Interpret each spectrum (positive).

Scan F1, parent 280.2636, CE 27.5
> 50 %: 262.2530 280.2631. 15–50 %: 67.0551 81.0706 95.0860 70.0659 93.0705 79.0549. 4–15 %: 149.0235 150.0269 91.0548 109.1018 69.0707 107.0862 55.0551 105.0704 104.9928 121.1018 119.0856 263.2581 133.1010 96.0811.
Ion C18H34NO+, likely [M+H]+ of C18H33NO; structure open.
Peak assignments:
- 280.2631 C18H34NO+ (precursor)
- 262.2530 C18H32N+ (loss of H2O)
- 133.1010 C10H13+ (loss of C8H21NO)
- 121.1018 C9H13+ (loss of C9H21NO)
- 119.0856 C9H11+ (loss of C9H23NO)
- 109.1018 C8H13+ (loss of C10H21NO)
- 107.0862 C8H11+ (loss of C10H23NO)
- 105.0704 C8H9+ (loss of C10H25NO)
- 96.0811 C6H10N+ (loss of C12H24O)
- 95.0860 C7H11+ (loss of C11H23NO)
- 93.0705 C7H9+ (loss of C11H25NO)
- 91.0548 C7H7+ (loss of C11H27NO)
- 81.0706 C6H9+ (loss of C12H25NO)
- 79.0549 C6H7+
- 70.0659 C4H8N+
- 69.0707 C5H9+
- 67.0551 C5H7+
- 55.0551 C4H7+

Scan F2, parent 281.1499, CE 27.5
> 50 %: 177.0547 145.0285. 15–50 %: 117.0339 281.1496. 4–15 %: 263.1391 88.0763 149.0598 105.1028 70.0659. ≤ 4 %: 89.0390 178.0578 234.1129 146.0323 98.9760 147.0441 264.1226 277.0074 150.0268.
Tentatively COc1cc(C=CC(=O)NCC(O)CCN)ccc1O or a related isomer (C14H20N2O4, [M+H]+).
Peak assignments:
- 281.1496 C14H21N2O4+ (precursor)
- 263.1391 C14H19N2O3+ (loss of H2O)
- 177.0547 C10H9O3+ (loss of C4H12N2O)
- 149.0598 C9H9O2+ (loss of C5H12N2O2)
- 145.0285 C9H5O2+ (loss of C5H16N2O2)
- 117.0339 C8H5O+ (loss of C6H16N2O3)
- 105.1028 C4H13N2O+ (loss of C10H8O3)
- 88.0763 C4H10NO+ (loss of C10H11NO3)
- 70.0659 C4H8N+
Candidates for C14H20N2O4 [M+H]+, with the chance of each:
- COc1cc(C=CC(=O)NCC(O)CCN)ccc1O: 37%
- COc1cc(C=CC(O)=NCCC(O)CN)ccc1O: 10%
- not listed: 53%

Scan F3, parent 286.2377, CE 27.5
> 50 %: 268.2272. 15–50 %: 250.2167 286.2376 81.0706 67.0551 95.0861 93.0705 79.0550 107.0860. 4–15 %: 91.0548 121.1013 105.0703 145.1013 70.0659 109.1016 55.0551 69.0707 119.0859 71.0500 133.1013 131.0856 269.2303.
Ion C16H32NO3+, likely [M+H]+ of C16H31NO3; structure open.
Peak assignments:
- 286.2376 C16H32NO3+ (precursor)
- 268.2272 C16H30NO2+ (loss of H2O)
- 250.2167 C16H28NO+ (loss of 2 H2O)
- 145.1013 C11H13+ (loss of C5H19NO3)
- 133.1013 C10H13+ (loss of C6H19NO3)
- 131.0856 C10H11+ (loss of C6H21NO3)
- 121.1013 C9H13+ (loss of C7H19NO3)
- 119.0859 C9H11+ (loss of C7H21NO3)
- 109.1016 C8H13+ (loss of C8H19NO3)
- 107.0860 C8H11+ (loss of C8H21NO3)
- 105.0703 C8H9+ (loss of C8H23NO3)
- 95.0861 C7H11+ (loss of C9H21NO3)
- 93.0705 C7H9+ (loss of C9H23NO3)
- 91.0548 C7H7+ (loss of C9H25NO3)
- 81.0706 C6H9+
- 79.0550 C6H7+
- 71.0500 C4H7O+
- 70.0659 C4H8N+
- 69.0707 C5H9+
- 67.0551 C5H7+
- 55.0551 C4H7+

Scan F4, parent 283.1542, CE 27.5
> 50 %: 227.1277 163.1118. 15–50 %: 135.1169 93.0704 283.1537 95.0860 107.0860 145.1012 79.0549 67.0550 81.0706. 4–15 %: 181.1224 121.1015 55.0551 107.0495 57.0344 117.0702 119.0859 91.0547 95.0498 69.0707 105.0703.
Ion C15H23O5+, likely [M+H]+ of C15H22O5; structure open.
Peak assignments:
- 283.1537 C15H23O5+ (precursor)
- 227.1277 C12H19O4+ (loss of C3H4O)
- 181.1224 C11H17O2+ (loss of C4H6O3)
- 163.1118 C11H15O+ (loss of C4H8O4)
- 145.1012 C11H13+ (loss of C4H10O5)
- 135.1169 C10H15+ (loss of C5H8O5)
- 121.1015 C9H13+ (loss of C6H10O5)
- 119.0859 C9H11+ (loss of C6H12O5)
- 117.0702 C9H9+ (loss of C6H14O5)
- 107.0860 C8H11+ (loss of C7H12O5)
- 107.0495 C7H7O+ (loss of C8H16O4)
- 105.0703 C8H9+ (loss of C7H14O5)
- 95.0860 C7H11+ (loss of C8H12O5)
- 95.0498 C6H7O+ (loss of C9H16O4)
- 93.0704 C7H9+ (loss of C8H14O5)
- 91.0547 C7H7+ (loss of C8H16O5)
- 81.0706 C6H9+
- 79.0549 C6H7+
- 69.0707 C5H9+
- 67.0550 C5H7+
- 57.0344 C3H5O+
- 55.0551 C4H7+

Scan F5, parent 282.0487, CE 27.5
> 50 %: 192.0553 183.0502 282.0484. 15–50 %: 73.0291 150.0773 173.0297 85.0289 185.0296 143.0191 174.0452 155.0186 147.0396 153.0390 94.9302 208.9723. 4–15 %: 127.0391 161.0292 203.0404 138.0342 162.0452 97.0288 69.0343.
Small ions: 150.0773 C6H8N5+, 127.0391 C6H7O3+, 97.0288 C5H5O2+, 85.0289 C4H5O2+.

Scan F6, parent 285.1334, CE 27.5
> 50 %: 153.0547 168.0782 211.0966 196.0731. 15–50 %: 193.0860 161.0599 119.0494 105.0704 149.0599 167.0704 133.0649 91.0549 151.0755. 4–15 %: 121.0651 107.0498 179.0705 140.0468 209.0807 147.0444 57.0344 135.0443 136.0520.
Ion C14H21O6+, likely [M+H]+ of C14H20O6; structure open.
Peak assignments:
- 211.0966 C11H15O4+ (loss of C3H6O2)
- 209.0807 C11H13O4+ (loss of C3H8O2)
- 196.0731 C10H12O4+•
- 193.0860 C11H13O3+ (loss of C3H8O3)
- 179.0705 C10H11O3+ (loss of C4H10O3)
- 168.0782 C9H12O3+•
- 167.0704 C9H11O3+ (loss of C5H10O3)
- 153.0547 C8H9O3+ (loss of C6H12O3)
- 151.0755 C9H11O2+ (loss of C5H10O4)
- 149.0599 C9H9O2+ (loss of C5H12O4)
- 147.0444 C9H7O2+ (loss of C5H14O4)
- 140.0468 C7H8O3+•
- 135.0443 C8H7O2+ (loss of C6H14O4)
- 133.0649 C9H9O+ (loss of C5H12O5)
- 121.0651 C8H9O+ (loss of C6H12O5)
- 119.0494 C8H7O+ (loss of C6H14O5)
- 107.0498 C7H7O+ (loss of C7H14O5)
- 105.0704 C8H9+ (loss of C6H12O6)
- 91.0549 C7H7+ (loss of C7H14O6)
- 57.0344 C3H5O+

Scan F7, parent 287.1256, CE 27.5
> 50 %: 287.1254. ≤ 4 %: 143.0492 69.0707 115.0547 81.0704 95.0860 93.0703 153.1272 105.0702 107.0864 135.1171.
Best ion formula, uncertain: C15H20NaO4+.
Peak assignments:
- 287.1254 C15H20NaO4+ (precursor)
- 153.1272 C10H17O+ (loss of C5H3NaO3)
- 143.0492 C10H7O+ (loss of C5H13NaO3)
- 135.1171 C10H15+ (loss of C5H5NaO4)
- 115.0547 C9H7+ (loss of C6H13NaO4)
- 107.0864 C8H11+ (loss of C7H9NaO4)
- 105.0702 C8H9+ (loss of C7H11NaO4)
- 95.0860 C7H11+ (loss of C8H9NaO4)
- 93.0703 C7H9+ (loss of C8H11NaO4)
- 81.0704 C6H9+
- 69.0707 C5H9+

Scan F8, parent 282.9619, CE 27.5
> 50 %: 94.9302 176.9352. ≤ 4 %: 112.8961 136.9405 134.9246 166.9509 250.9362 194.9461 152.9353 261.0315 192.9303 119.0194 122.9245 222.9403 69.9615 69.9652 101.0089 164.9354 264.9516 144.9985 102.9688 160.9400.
Likely inorganic or metal-containing ion.

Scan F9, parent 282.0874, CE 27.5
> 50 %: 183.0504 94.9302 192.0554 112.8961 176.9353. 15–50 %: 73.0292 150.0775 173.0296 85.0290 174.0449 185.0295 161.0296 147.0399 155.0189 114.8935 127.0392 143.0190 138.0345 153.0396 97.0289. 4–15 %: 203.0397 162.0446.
Small ions: 150.0775 C6H8N5+, 97.0289 C5H5O2+, 85.0290 C4H5O2+.

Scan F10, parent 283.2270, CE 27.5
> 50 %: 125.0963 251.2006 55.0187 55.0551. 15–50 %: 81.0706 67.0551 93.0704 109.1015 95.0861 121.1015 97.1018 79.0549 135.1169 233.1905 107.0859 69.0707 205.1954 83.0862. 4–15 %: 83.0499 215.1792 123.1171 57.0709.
Tentatively the lipid FA 16:2;O methyl ester (C17H30O3, [M+H]+).
Peak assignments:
- 251.2006 C16H27O2+ (loss of CH4O)
- 233.1905 C16H25O+ (loss of CH6O2)
- 215.1792 C16H23+ (loss of CH8O3)
- 205.1954 C15H25+ (loss of C2H6O3)
- 135.1169 C10H15+ (loss of C7H16O3)
- 125.0963 C8H13O+ (loss of C9H18O2)
- 123.1171 C9H15+ (loss of C8H16O3)
- 121.1015 C9H13+ (loss of C8H18O3)
- 109.1015 C8H13+ (loss of C9H18O3)
- 107.0859 C8H11+ (loss of C9H20O3)
- 97.1018 C7H13+ (loss of C10H18O3)
- 95.0861 C7H11+ (loss of C10H20O3)
- 93.0704 C7H9+ (loss of C10H22O3)
- 83.0862 C6H11+
- 83.0499 C5H7O+
- 81.0706 C6H9+
- 79.0549 C6H7+
- 69.0707 C5H9+
- 67.0551 C5H7+
- 57.0709 C4H9+
- 55.0551 C4H7+
- 55.0187 C3H3O+

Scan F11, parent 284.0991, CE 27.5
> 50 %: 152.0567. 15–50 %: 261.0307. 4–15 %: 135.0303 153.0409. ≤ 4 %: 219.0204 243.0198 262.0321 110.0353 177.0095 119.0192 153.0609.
Tentatively Guanosine, Nc1nc2c(ncn2C2OC(CO)C(O)C2O)c(=O)[nH]1 or a related isomer (C10H13N5O5, [M+H]+).
Peak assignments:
- 153.0409 C5H5N4O2+ (loss of C5H9NO3)
- 152.0567 C5H6N5O+ (loss of C5H8O4)
- 135.0303 C5H3N4O+ (loss of C5H11NO4)
Candidates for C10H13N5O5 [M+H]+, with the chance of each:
- Guanosine, Nc1nc2c(ncn2C2OC(CO)C(O)C2O)c(=O)[nH]1: 13%
- Crotonoside, Nc1nc(O)nc2c1ncn2C1OC(CO)C(O)C1O: 5%
- not listed: 82%

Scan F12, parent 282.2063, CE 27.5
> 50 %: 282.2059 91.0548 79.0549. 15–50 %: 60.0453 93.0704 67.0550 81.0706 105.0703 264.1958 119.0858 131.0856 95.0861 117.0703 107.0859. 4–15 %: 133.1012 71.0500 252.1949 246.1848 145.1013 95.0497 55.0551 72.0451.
Ion C16H28NO3+, likely [M+H]+ of C16H27NO3; structure open.
Peak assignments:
- 282.2059 C16H28NO3+ (precursor)
- 264.1958 C16H26NO2+ (loss of H2O)
- 246.1848 C16H24NO+ (loss of 2 H2O)
- 145.1013 C11H13+ (loss of C5H15NO3)
- 133.1012 C10H13+ (loss of C6H15NO3)
- 131.0856 C10H11+ (loss of C6H17NO3)
- 119.0858 C9H11+ (loss of C7H17NO3)
- 117.0703 C9H9+ (loss of C7H19NO3)
- 107.0859 C8H11+ (loss of C8H17NO3)
- 105.0703 C8H9+ (loss of C8H19NO3)
- 95.0861 C7H11+ (loss of C9H17NO3)
- 95.0497 C6H7O+ (loss of C10H21NO2)
- 93.0704 C7H9+ (loss of C9H19NO3)
- 91.0548 C7H7+ (loss of C9H21NO3)
- 81.0706 C6H9+
- 79.0549 C6H7+
- 72.0451 C3H6NO+
- 71.0500 C4H7O+
- 67.0550 C5H7+
- 60.0453 C2H6NO+
- 55.0551 C4H7+

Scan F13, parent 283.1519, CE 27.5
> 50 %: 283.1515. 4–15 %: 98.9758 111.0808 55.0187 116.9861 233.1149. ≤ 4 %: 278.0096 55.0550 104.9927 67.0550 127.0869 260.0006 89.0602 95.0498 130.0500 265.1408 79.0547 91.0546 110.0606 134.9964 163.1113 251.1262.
Precursor loses H2O to 265.1408, CH4O to 251.1262. Small ions: 127.0869 C6H11N2O+, 111.0808 C7H11O+, 110.0606 C6H8NO+, 91.0546 C7H7+, 89.0602 C4H9O2+, 79.0547 C6H7+. Often a marker: 91.0546 (benzyl or tropylium), 89.0602 (polyethylene glycol unit); isomers are possible.

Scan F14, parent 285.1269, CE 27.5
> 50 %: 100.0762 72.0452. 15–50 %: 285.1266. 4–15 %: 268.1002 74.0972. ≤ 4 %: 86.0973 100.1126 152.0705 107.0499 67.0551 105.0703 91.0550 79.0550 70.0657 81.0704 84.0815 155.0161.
Ion C13H21N2O3S+, likely [M+H]+ of C13H20N2O3S; structure open.
Peak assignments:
- 285.1266 C13H21N2O3S+ (precursor)
- 268.1002 C13H18NO3S+ (loss of NH3)
- 100.0762 C5H10NO+ (loss of C8H11NO2S)
- 74.0972 C4H12N+
- 72.0452 C3H6NO+

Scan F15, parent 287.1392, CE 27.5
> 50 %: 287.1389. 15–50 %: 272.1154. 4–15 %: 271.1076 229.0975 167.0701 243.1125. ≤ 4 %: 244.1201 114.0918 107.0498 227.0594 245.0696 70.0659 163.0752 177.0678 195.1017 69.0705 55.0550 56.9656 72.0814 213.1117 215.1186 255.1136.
Ion C16H19N2O3+, likely [M+H]+ of C16H18N2O3; structure open.
Peak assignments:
- 287.1389 C16H19N2O3+ (precursor)
- 272.1154 C15H16N2O3+•
- 271.1076 C15H15N2O3+ (loss of CH4)
- 255.1136 C15H15N2O2+ (loss of CH4O)
- 244.1201 C14H16N2O2+•
- 243.1125 C14H15N2O2+ (loss of C2H4O)
- 229.0975 C13H13N2O2+ (loss of C3H6O)
- 215.1186 C13H15N2O+ (loss of C3H4O2)
- 195.1017 C11H15O3+ (loss of C5H4N2)
- 167.0701 C9H11O3+ (loss of C7H8N2)
- 163.0752 C10H11O2+ (loss of C6H8N2O)
- 114.0918 C6H12NO+ (loss of C10H7NO2)
- 107.0498 C7H7O+ (loss of C9H12N2O2)
- 72.0814 C4H10N+
- 70.0659 C4H8N+
- 69.0705 C5H9+
- 55.0550 C4H7+
Candidates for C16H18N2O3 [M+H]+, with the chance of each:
- COc1cc(C=C2N=C3CCCCCN3C2=O)ccc1O: 8%
- COc1ccc(C=Cc2cc(=O)[nH]c(C(C)C)n2)cc1O: 5%
- not listed: 87%

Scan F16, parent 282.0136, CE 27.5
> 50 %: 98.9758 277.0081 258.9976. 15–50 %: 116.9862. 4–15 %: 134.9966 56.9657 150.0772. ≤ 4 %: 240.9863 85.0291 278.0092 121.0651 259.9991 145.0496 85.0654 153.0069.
Likely calcium adduct ion: CaC6H12NO9+.

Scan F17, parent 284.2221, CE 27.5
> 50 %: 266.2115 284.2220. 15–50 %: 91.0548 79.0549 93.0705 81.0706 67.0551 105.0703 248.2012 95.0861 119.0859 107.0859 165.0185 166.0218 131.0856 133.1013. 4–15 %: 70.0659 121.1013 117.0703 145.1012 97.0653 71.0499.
Ion C16H30NO3+, likely [M+H]+ of C16H29NO3; structure open.
Peak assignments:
- 284.2220 C16H30NO3+ (precursor)
- 266.2115 C16H28NO2+ (loss of H2O)
- 248.2012 C16H26NO+ (loss of 2 H2O)
- 145.1012 C11H13+ (loss of C5H17NO3)
- 133.1013 C10H13+ (loss of C6H17NO3)
- 131.0856 C10H11+ (loss of C6H19NO3)
- 121.1013 C9H13+ (loss of C7H17NO3)
- 119.0859 C9H11+ (loss of C7H19NO3)
- 117.0703 C9H9+ (loss of C7H21NO3)
- 107.0859 C8H11+ (loss of C8H19NO3)
- 105.0703 C8H9+ (loss of C8H21NO3)
- 97.0653 C6H9O+ (loss of C10H21NO2)
- 95.0861 C7H11+ (loss of C9H19NO3)
- 93.0705 C7H9+ (loss of C9H21NO3)
- 91.0548 C7H7+ (loss of C9H23NO3)
- 81.0706 C6H9+
- 79.0549 C6H7+
- 71.0499 C4H7O+
- 70.0659 C4H8N+
- 67.0551 C5H7+

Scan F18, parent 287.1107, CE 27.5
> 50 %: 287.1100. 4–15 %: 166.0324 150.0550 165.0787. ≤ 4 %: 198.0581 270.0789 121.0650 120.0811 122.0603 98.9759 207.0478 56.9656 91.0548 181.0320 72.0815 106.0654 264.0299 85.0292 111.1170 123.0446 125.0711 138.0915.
Small ions: 138.0915 C8H12NO+, 125.0711 C6H9N2O+, 123.0446 C7H7O2+, 122.0603 C7H8NO+, 121.0650 C8H9O+, 120.0811 C8H10N+, 111.1170 C8H15+, 106.0654 C7H8N+, 91.0548 C7H7+. Often a marker: 120.0811 (phenylalanine immonium); isomers are possible.

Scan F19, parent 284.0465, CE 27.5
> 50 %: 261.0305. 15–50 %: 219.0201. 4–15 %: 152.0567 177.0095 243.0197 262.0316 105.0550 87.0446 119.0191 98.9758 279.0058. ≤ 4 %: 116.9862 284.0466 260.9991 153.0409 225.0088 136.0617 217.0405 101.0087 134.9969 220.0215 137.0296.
Unknown.

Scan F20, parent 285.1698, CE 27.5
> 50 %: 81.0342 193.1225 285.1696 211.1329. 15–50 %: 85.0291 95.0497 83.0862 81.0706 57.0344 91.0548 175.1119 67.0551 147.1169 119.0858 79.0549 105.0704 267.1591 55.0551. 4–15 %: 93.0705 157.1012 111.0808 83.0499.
Ion C15H25O5+, likely [M+H]+ of C15H24O5; structure open. Likely class: Fatty Acyls.
Peak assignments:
- 285.1696 C15H25O5+ (precursor)
- 267.1591 C15H23O4+ (loss of H2O)
- 211.1329 C12H19O3+ (loss of C3H6O2)
- 193.1225 C12H17O2+ (loss of C3H8O3)
- 175.1119 C12H15O+ (loss of C3H10O4)
- 157.1012 C12H13+ (loss of C3H12O5)
- 147.1169 C11H15+ (loss of C4H10O5)
- 119.0858 C9H11+ (loss of C6H14O5)
- 111.0808 C7H11O+ (loss of C8H14O4)
- 105.0704 C8H9+ (loss of C7H16O5)
- 95.0497 C6H7O+ (loss of C9H18O4)
- 93.0705 C7H9+ (loss of C8H16O5)
- 91.0548 C7H7+ (loss of C8H18O5)
- 85.0291 C4H5O2+
- 83.0862 C6H11+
- 83.0499 C5H7O+
- 81.0706 C6H9+
- 81.0342 C5H5O+
- 79.0549 C6H7+
- 67.0551 C5H7+
- 57.0344 C3H5O+
- 55.0551 C4H7+
Candidates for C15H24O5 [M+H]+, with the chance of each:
- O=C(CCCCCCCc1ccco1)OCC(O)CO (in silico): 11%
- CCC=CCC1C(=O)CCC1CC(=O)OCC(O)CO: 10%
- not listed: 79%

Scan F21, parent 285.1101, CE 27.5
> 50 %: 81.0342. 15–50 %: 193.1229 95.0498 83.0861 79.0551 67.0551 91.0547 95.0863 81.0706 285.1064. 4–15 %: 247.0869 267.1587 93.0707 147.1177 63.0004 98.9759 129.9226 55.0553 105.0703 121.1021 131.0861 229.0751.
Small ions: 131.0861 C10H11+, 105.0703 C8H9+, 95.0498 C6H7O+, 91.0547 C7H7+, 83.0861 C6H11+. Often a marker: 91.0547 (benzyl or tropylium); isomers are possible.

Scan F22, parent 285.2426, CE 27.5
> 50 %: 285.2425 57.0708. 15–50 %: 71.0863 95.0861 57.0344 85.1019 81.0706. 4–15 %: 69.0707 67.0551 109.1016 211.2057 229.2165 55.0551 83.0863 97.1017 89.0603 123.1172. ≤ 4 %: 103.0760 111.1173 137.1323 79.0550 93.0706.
Tentatively the lipid MG 14:0 (C17H34O4, [M+H-H2O]+).
Peak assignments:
- 285.2425 C17H33O3+ (precursor)
- 229.2165 C14H29O2+ (loss of C3H4O)
- 211.2057 C14H27O+ (loss of C3H6O2)
- 123.1172 C9H15+ (loss of C8H18O3)
- 111.1173 C8H15+ (loss of C9H18O3)
- 109.1016 C8H13+ (loss of C9H20O3)
- 103.0760 C5H11O2+ (loss of C12H22O)
- 97.1017 C7H13+ (loss of C10H20O3)
- 95.0861 C7H11+ (loss of C10H22O3)
- 85.1019 C6H13+
- 83.0863 C6H11+
- 81.0706 C6H9+
- 71.0863 C5H11+
- 69.0707 C5H9+
- 67.0551 C5H7+
- 57.0708 C4H9+
- 57.0344 C3H5O+
- 55.0551 C4H7+

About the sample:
Study organism: Sagittaria trifolia
MS platform: Q Exactive
Project: Reference metabolome of Sagittaria trifolia, several tissues, redundant spectra removed
